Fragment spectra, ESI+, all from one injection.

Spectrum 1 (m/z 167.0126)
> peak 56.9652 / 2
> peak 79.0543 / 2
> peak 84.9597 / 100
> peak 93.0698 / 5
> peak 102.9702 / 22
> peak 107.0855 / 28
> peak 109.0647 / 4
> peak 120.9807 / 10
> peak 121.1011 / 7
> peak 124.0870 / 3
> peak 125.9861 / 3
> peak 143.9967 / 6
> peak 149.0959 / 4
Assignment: Likely calcium adduct ion: CaC5H7N2O2+. This scan alone may not settle the call. Retention time: 190 s.

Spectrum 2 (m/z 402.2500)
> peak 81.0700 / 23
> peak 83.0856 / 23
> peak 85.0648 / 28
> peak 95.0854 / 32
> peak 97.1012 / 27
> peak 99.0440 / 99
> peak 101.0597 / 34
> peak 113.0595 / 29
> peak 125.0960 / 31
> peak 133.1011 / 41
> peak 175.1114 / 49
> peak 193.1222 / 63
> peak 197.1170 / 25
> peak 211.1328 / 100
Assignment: Likely formula C20H32O7 ([M+NH4]+, ion C20H36NO7+). Retention time: 192 s.
Peak assignments: 81.0700: C6H9+ | 83.0856: C6H11+ | 85.0648: C5H9O+ | 95.0854: C7H11+ | 97.1012: C7H13+ | 99.0440: C5H7O2+ | 101.0597: C5H9O2+ | 113.0595: C6H9O2+ | 125.0960: C8H13O+ | 133.1011: C10H13+ | 175.1114: C12H15O+ | 193.1222: C12H17O2+ | 197.1170: C11H17O3+ | 211.1328: C12H19O3+

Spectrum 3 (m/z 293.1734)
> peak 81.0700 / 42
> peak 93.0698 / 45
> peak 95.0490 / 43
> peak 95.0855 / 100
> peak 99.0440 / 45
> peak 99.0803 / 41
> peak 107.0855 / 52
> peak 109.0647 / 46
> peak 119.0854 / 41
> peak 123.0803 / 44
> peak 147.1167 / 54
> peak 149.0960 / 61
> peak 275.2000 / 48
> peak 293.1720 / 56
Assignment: Losses from the precursor: C6H10O4 to 147.1167. Formula candidates: C17H25O4+ (95% of fragment height). Under C17H25O4+: peaks explained: 149.0960 C10H13O+, 147.1167 C11H15+, 123.0803 C8H11O+, 119.0854 C9H11+, 109.0647 C7H9O+, 107.0855 C8H11+, 99.0803 C6H11O+, 99.0440 C5H7O2+, 95.0855 C7H11+, 95.0490 C6H7O+, 93.0698 C7H9+, 81.0700 C6H9+. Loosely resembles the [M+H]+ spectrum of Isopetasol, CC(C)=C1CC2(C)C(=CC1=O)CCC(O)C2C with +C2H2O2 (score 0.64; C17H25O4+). Retention time: 194 s.

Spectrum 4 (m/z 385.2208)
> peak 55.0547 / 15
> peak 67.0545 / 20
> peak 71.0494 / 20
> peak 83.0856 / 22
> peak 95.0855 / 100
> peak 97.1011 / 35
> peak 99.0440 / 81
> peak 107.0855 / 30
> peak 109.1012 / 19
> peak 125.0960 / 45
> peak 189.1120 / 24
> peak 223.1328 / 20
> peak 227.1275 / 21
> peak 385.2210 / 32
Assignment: Ion formula probably C20H33O7+. This scan alone may not settle the call. Retention time: 193 s.
Peak assignments: 55.0547: C4H7+ | 67.0545: C5H7+ | 71.0494: C4H7O+ | 83.0856: C6H11+ | 95.0855: C7H11+ | 97.1011: C7H13+ | 99.0440: C5H7O2+ | 107.0855: C8H11+ | 109.1012: C8H13+ | 125.0960: C8H13O+ | 189.1120: C9H17O4+ | 223.1328: C13H19O3+ | 227.1275: C12H19O4+ | 385.2210: C20H33O7+ precursor

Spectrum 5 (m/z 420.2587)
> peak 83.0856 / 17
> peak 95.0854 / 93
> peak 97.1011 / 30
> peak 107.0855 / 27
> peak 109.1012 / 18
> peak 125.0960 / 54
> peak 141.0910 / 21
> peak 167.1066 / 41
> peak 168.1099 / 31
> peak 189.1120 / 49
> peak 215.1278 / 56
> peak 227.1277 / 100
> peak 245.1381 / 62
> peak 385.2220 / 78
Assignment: Ion formula probably C20H38NO8+. Retention time: 190 s.
Peak assignments: 83.0856: C6H11+ | 95.0854: C7H11+ | 97.1011: C7H13+ | 107.0855: C8H11+ | 109.1012: C8H13+ | 125.0960: C8H13O+ | 141.0910: C8H13O2+ | 167.1066: C10H15O2+ | 189.1120: C9H17O4+ | 215.1278: C11H19O4+ | 227.1277: C12H19O4+ | 245.1381: C12H21O5+ | 385.2220: C20H33O7+ (loss of H2O + NH3)

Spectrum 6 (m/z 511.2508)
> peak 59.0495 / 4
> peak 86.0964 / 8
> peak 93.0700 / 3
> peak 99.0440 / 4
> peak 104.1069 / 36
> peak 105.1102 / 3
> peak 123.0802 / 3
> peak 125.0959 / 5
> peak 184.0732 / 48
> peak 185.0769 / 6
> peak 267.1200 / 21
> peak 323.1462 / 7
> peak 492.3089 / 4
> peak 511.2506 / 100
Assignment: Small ions: 125.0959 C8H13O+, 123.0802 C8H11O+, 104.1069 C5H14NO+, 99.0440 C5H7O2+, 93.0700 C7H9+, 86.0964 C5H12N+, 59.0495 C3H7O+. Possible markers: 104.1069 (choline). Retention time: 193 s.

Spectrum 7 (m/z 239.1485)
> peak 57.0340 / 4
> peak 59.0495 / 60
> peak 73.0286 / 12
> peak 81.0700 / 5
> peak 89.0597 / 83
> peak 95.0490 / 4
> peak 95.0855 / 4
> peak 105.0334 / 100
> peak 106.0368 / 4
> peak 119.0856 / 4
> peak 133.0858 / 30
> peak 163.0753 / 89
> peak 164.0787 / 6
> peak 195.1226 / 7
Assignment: Tentatively pentaethylene glycol, OCCOCCOCCOCCOCCO (C10H22O6, [M+H]+). Class: Organooxygen compounds. Retention time: 194 s.
Ranked candidates for C10H22O6 [M+H]+: pentaethylene glycol, OCCOCCOCCOCCOCCO (0.63) | something else (0.37)
Peak assignments: 57.0340: C3H5O+ | 59.0495: C3H7O+ | 73.0286: C3H5O2+ | 81.0700: C6H9+ | 89.0597: C4H9O2+ | 95.0490: C6H7O+ | 105.0334: C7H5O+ | 119.0856: C9H11+ | 133.0858: C6H13O3+ | 195.1226: C8H19O5+ (loss of C2H4O)

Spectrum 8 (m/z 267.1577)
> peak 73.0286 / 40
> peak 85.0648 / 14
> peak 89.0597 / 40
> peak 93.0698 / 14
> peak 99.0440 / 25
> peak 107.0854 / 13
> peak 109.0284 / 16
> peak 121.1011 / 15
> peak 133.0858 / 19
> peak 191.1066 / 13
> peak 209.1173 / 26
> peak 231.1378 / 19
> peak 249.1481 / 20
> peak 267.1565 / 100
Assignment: Losses from the precursor: H2O to 249.1481, 2 H2O to 231.1378, C6H10O4 to 121.1011. Formula candidates: C15H23O4+ (100% of fragment height). Under C15H23O4+: peaks explained: 249.1481 C15H21O3+, 231.1378 C15H19O2+, 209.1173 C12H17O3+, 191.1066 C12H15O2+, 121.1011 C9H13+, 109.0284 C6H5O2+, 107.0854 C8H11+, 99.0440 C5H7O2+, 93.0698 C7H9+, 85.0648 C5H9O+, 73.0286 C3H5O2+. Retention time: 190 s.

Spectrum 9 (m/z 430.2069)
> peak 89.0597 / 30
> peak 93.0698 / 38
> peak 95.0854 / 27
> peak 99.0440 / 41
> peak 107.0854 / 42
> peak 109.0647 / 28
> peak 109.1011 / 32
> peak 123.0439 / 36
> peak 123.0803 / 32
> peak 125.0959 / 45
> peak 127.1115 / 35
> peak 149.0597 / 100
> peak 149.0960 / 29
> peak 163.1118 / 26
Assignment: Likely formula C20H28O9 ([M+NH4]+, ion C20H32NO9+). Class: Benzene and substituted derivatives. This scan alone may not settle the call. Retention time: 191 s.
Ranked candidates for C20H28O9 [M+NH4]+: O=C(CCCC(=O)OCCOCCOC(=O)c1ccccc1)OCCOCCO (in silico) (0.10) | something else (0.90)
Peak assignments: 89.0597: C4H9O2+ | 93.0698: C7H9+ | 95.0854: C7H11+ | 99.0440: C5H7O2+ | 107.0854: C8H11+ | 109.0647: C7H9O+ | 109.1011: C8H13+ | 123.0439: C7H7O2+ | 123.0803: C8H11O+ | 125.0959: C8H13O+ | 127.1115: C8H15O+ | 149.0597: C9H9O2+ | 149.0960: C10H13O+ | 163.1118: C11H15O+

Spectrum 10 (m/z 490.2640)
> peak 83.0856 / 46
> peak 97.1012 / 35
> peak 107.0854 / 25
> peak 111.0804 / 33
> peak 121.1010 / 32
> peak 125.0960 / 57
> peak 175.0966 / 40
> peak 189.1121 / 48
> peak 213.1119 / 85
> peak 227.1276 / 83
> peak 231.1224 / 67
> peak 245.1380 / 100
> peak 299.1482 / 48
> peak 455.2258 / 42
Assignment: Losses from the precursor: H2O + NH3 to 455.2258. Formula candidates: C23H40NO10+ (93% of fragment height). Top candidate: [M+NH4]+ of C23H36O10. Under C23H40NO10+: main product ions: 455.2258 C23H35O9+, 299.1482 C15H23O6+, 245.1380 C12H21O5+, 231.1224 C11H19O5+, 227.1276 C12H19O4+, 213.1119 C11H17O4+, 189.1121 C9H17O4+, 175.0966 C8H15O4+, 125.0960 C8H13O+, 121.1010 C9H13+, 111.0804 C7H11O+, 107.0854 C8H11+, 97.1012 C7H13+, 83.0856 C6H11+. Retention time: 190 s.

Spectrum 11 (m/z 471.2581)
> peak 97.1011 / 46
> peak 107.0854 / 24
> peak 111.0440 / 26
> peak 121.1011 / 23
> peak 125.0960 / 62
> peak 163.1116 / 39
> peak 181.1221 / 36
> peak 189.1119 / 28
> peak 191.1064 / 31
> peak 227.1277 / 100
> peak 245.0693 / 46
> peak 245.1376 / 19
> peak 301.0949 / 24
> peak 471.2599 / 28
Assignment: Likely formula C24H38O9 ([M+H]+, ion C24H39O9+). Retention time: 193 s.
Peak assignments: 97.1011: C7H13+ | 107.0854: C8H11+ | 111.0440: C6H7O2+ | 121.1011: C9H13+ | 125.0960: C8H13O+ | 163.1116: C11H15O+ | 181.1221: C11H17O2+ | 189.1119: C9H17O4+ | 191.1064: C12H15O2+ | 227.1277: C12H19O4+ | 245.1376: C12H21O5+ | 471.2599: C24H39O9+ precursor

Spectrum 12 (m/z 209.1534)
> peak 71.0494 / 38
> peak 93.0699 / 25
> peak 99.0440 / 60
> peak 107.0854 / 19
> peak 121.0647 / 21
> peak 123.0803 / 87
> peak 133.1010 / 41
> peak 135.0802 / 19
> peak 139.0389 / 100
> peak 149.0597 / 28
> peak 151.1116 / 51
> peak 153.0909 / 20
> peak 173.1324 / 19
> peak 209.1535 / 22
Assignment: Likely formula C13H20O2 ([M+H]+, ion C13H21O2+). Retention time: 192 s.
Ranked candidates for C13H20O2 [M+H]+: CC(=O)C=CC12OC1(C)CCCC2(C)C (0.11) | 3,5,5-trimethyl-4-(3-oxobutyl)cyclohex-2-en-1-one, CC(=O)CCC1C(C)=CC(=O)CC1(C)C (0.09) | something else (0.80)
Peak assignments: 71.0494: C4H7O+ | 93.0699: C7H9+ | 99.0440: C5H7O2+ | 107.0854: C8H11+ | 121.0647: C8H9O+ (loss of C5H12O) | 123.0803: C8H11O+ (loss of C5H10O) | 133.1010: C10H13+ (loss of C3H8O2) | 135.0802: C9H11O+ (loss of C4H10O) | 151.1116: C10H15O+ (loss of C3H6O) | 153.0909: C9H13O2+ (loss of C4H8) | 173.1324: C13H17+ (loss of 2 H2O) | 209.1535: C13H21O2+ precursor

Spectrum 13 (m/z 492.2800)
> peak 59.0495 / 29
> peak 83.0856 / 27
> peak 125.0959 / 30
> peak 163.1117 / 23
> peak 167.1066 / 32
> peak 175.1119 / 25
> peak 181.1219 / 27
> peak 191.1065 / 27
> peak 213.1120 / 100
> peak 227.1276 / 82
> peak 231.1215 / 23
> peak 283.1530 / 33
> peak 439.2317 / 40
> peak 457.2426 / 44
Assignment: Ion formula probably C23H42NO10+. Retention time: 187 s.
Peak assignments: 59.0495: C3H7O+ | 83.0856: C6H11+ | 125.0959: C8H13O+ | 163.1117: C11H15O+ | 167.1066: C10H15O2+ | 175.1119: C12H15O+ | 181.1219: C11H17O2+ | 191.1065: C12H15O2+ | 213.1120: C11H17O4+ | 227.1276: C12H19O4+ | 283.1530: C15H23O5+ | 439.2317: C23H35O8+ (loss of 2 H2O + NH3) | 457.2426: C23H37O9+ (loss of H2O + NH3)

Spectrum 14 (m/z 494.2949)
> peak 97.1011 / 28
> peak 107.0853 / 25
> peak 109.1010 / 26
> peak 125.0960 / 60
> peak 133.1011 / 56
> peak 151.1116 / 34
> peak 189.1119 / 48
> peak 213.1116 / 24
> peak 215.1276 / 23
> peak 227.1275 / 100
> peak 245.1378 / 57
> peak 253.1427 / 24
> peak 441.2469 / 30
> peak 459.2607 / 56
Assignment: Ion formula probably C23H44NO10+. Retention time: 186 s.
Peak assignments: 97.1011: C7H13+ | 107.0853: C8H11+ | 109.1010: C8H13+ | 125.0960: C8H13O+ | 133.1011: C10H13+ | 151.1116: C10H15O+ | 189.1119: C9H17O4+ | 213.1116: C11H17O4+ | 215.1276: C11H19O4+ | 227.1275: C12H19O4+ | 245.1378: C12H21O5+ | 253.1427: C14H21O4+ | 441.2469: C23H37O8+ (loss of 2 H2O + NH3)

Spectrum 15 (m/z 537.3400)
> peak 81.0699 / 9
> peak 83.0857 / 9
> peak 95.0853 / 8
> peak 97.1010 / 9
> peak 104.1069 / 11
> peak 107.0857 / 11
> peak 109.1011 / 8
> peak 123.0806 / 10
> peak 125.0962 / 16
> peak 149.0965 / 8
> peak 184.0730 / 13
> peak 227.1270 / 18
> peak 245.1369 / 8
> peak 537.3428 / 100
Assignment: Small ions: 149.0965 C10H13O+, 125.0962 C8H13O+, 123.0806 C8H11O+, 109.1011 C8H13+, 107.0857 C8H11+, 104.1069 C5H14NO+, 97.1010 C7H13+, 95.0853 C7H11+, 83.0857 C6H11+, 81.0699 C6H9+. Possible markers: 104.1069 (choline). Retention time: 187 s.

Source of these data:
Source given for the study: environmental samples
Mass spectrometer: Q Exactive
Preparation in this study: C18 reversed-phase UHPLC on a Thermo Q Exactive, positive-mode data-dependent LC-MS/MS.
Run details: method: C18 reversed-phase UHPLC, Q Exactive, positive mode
Dataset: EMP 500 Metabolomics
